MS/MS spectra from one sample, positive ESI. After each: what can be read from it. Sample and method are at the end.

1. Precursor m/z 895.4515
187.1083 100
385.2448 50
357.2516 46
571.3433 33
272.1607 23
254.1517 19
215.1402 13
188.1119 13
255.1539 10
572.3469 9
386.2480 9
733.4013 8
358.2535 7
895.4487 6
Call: Precursor loses C12H20O10 to 571.3433. It comes off at 3.5 min.

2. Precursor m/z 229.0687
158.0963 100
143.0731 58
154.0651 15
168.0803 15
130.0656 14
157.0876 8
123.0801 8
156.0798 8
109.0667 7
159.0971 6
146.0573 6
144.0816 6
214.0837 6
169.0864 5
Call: No confident match or formula. It comes off at 2.8 min.

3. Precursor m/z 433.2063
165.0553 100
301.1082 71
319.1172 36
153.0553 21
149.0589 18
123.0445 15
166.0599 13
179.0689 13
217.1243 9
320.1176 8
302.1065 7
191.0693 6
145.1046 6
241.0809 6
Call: Low-mass fragments fit 153.0553 C8H9O3+. It comes off at 3.8 min.

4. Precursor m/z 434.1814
165.0549 100 C9H9O3+
301.1066 58 C17H17O5+ loss of C5H11NO3
319.1181 23 C17H19O6+ loss of C5H9NO2
149.0602 18 C9H9O2+
179.0707 17
153.0541 16 C8H9O3+
123.0442 14
166.0573 12
302.1086 11
320.1243 4
Call: Ion formula probably C22H28NO8+. It comes off at 3.8 min.

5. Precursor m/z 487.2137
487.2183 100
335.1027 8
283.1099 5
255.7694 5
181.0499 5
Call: Composition C21H36NaO11+; not identified further. A better scan would help confirm this. It comes off at 3.9 min.

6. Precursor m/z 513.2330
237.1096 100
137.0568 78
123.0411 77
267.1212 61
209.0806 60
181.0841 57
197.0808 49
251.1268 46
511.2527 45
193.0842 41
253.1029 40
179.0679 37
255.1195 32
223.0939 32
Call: Not annotated. It comes off at 10.3 min.

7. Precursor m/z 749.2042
749.2056 100 C36H38NaO16+ (precursor)
231.0636 10 C11H12NaO4+
147.0491 5
Call: C36H38NaO16+; most likely C36H38O16 as [M+Na]+. No structure assigned. This ion alone may not settle the call. It comes off at 4.5 min.

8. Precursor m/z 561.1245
399.0710 100 C20H15O9+ loss of C6H10O5
400.0765 22
Call: C26H25O14+; most likely C26H24O14 as [M+H]+. No structure assigned. It comes off at 3.6 min.
Candidates for C26H24O14 [M+H]+, with the chance of each: COc1cc(-c2oc3cc(=O)cc4oc(O)c(C=O)c(c2OC2OC(CO)C(O)C(O)C2O)c43)cc(OC)c1O 43%; COc1cc(-c2oc3cc(=O)cc4oc(C(=O)O)cc(c2OC2OC(CO)C(O)C(O)C2O)c43)cc(OC)c1O 14%; not listed 43%

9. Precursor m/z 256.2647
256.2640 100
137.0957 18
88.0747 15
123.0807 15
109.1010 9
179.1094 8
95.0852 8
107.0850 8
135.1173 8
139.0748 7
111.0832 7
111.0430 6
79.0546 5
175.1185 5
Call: Composition C16H34NO+; not identified further. It comes off at 8.2 min.

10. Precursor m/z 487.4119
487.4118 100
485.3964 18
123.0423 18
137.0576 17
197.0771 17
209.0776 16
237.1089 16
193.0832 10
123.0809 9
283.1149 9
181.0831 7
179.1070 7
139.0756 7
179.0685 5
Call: Unassigned. It comes off at 9.9 min.

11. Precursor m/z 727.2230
147.0447 100 C9H7O2+
251.0920 37 C13H15O5+
291.0877 15 C15H15O6+
148.0488 13
165.0560 13
181.0517 9
237.0725 9
119.0489 8 C8H7O+
419.1306 7
309.0945 6
252.0951 5
207.0634 5
331.0820 5 C17H15O7+
Call: C36H39O16+; most likely C36H38O16 as [M+H]+. No structure assigned. It comes off at 4.5 min.

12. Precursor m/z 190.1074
98.9843 100
70.0650 94 C4H8N+ loss of C4H8O4
142.0856 33 C7H12NO2+ loss of CH4O2
116.0703 27 C5H10NO2+ loss of C3H6O2
126.0923 14 C7H12NO+ loss of CH2O2 + H2O
84.0816 11 C5H10N+ loss of C3H6O4
96.0810 8 C6H10N+ loss of C2H6O4
144.1023 7 C7H14NO2+ loss of CH2O2
114.0910 6 C6H12NO+ loss of C2H4O3
83.0755 6
144.1392 5
143.0903 5
127.0954 5
112.0759 5 C6H10NO+ loss of C2H6O3
Call: Ion formula probably C8H16NO4+. It comes off at 0.2 min.

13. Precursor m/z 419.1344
251.0922 100 C13H15O5+ loss of C8H8O4
315.0848 36 C17H15O6+ loss of C4H8O3
181.0514 25
309.0747 19 C18H13O5+ loss of C3H10O4
179.0346 17 C9H7O4+
207.0642 16 C11H11O4+
149.0225 14 C8H5O3+
303.0903 12
249.1151 10
252.0983 10
325.0746 9
236.0691 9
341.0985 9
163.0387 8 C9H7O3+
Call: C21H23O9+; most likely C21H22O9 as [M+H]+. No structure assigned. It comes off at 3.9 min.

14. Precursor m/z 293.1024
139.0392 100 C7H7O3+ loss of C8H10O3
123.0439 33
153.0546 11 C8H9O3+ loss of C7H8O3
149.0600 9 C9H9O2+ loss of C6H8O4
131.0496 7 C9H7O+ loss of C6H10O5
140.0414 6
Call: Tentatively Oc1cc(O)c(CC(O)Cc2ccc(O)c(O)c2)c(O)c1 (C15H16O6, [M+H]+). It comes off at 3.1 min.
Candidates for C15H16O6 [M+H]+, with the chance of each: Oc1cc(O)c(CC(O)Cc2ccc(O)c(O)c2)c(O)c1 67%; Oc1cc(O)c(CCC(O)c2cccc(O)c2O)c(O)c1 5%; Oc1cc(O)cc(CC(O)Cc2c(O)cc(O)cc2O)c1 4%; not listed 24%

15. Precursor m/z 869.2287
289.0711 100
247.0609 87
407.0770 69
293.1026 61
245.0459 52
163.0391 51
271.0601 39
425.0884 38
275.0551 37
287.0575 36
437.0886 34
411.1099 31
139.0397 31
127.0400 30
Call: Low-mass fragments fit 139.0397 C7H7O3+, 127.0400 C6H7O3+. It comes off at 3.6 min.

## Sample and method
Source given for the study: food metagenome
Acquired on: maXis
Preparation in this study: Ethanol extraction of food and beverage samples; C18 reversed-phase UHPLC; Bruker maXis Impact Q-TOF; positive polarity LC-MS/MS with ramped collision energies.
Extract: ethanol
Method: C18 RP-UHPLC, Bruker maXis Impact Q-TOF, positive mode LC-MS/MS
Material: food and beverage
Title: Global Foodomics dataset 3500
Keywords: food
MassIVE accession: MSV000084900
